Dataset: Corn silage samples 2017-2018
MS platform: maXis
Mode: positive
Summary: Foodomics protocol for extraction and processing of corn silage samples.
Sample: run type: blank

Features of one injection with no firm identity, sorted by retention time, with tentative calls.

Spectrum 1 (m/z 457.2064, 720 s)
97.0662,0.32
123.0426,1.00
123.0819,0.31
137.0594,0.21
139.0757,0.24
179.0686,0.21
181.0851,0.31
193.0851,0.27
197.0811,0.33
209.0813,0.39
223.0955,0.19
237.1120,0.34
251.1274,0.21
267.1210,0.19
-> Unassigned.

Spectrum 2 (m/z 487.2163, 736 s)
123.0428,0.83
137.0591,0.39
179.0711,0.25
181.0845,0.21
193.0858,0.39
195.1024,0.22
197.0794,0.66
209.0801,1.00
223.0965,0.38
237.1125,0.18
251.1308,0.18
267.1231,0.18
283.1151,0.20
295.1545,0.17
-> Unassigned.

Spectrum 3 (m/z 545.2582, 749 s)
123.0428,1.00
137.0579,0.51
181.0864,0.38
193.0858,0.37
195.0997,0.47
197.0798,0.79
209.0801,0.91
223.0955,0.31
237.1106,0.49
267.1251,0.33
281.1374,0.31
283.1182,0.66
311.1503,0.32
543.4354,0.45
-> Tentative formulas, best first: C24H42NaO12+ (95% of fragment height).

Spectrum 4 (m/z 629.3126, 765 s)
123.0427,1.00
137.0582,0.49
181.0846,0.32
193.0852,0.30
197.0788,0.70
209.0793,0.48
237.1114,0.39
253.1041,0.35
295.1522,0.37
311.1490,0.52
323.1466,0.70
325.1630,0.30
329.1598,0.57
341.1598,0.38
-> Tentative formulas, best first: C36H46NaO8+ (100% of fragment height).

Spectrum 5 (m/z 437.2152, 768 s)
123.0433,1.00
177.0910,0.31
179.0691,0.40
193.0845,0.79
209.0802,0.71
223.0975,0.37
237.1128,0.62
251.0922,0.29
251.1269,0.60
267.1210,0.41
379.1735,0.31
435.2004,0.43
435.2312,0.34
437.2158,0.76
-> C21H34NaO8+; most likely C21H34O8 as [M+Na]+. No structure assigned. A better scan would help confirm this. Confidence 0.82.
Annotated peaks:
  437.2158 C21H34NaO8+ (precursor)
  379.1735 C18H28NaO7+
  193.0845 C9H14NaO3+

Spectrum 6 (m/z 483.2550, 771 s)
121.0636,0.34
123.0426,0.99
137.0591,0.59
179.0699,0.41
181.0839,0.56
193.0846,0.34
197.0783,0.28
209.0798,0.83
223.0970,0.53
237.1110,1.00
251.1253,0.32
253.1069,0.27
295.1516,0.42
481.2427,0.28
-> Unassigned.

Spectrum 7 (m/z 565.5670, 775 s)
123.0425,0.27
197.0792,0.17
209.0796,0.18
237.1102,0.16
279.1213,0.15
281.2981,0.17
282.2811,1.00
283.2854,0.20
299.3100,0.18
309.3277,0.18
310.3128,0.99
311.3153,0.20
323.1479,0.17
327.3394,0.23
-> Tentative composition C36H73N2O2+. The call may need more than this one scan. Confidence 0.56.
Candidates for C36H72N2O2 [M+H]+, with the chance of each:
  N-[2-(hexadecanoylamino)ethyl]octadecanamide, CCCCCCCCCCCCCCCCCC(=O)NCCNC(=O)CCCCCCCCCCCCCCC (0.08)
  CCCCCCCCCCCCCCCC(=O)NCCN(CC)C(=O)CCCCCCCCCCCCCCC (in silico) (0.04)
  none of these (0.88)
Annotated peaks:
  327.3394 C20H43N2O+
  310.3128 C20H40NO+
  309.3277 C20H41N2+
  299.3100 C18H39N2O+
  282.2811 C18H36NO+
  281.2981 C18H37N2+
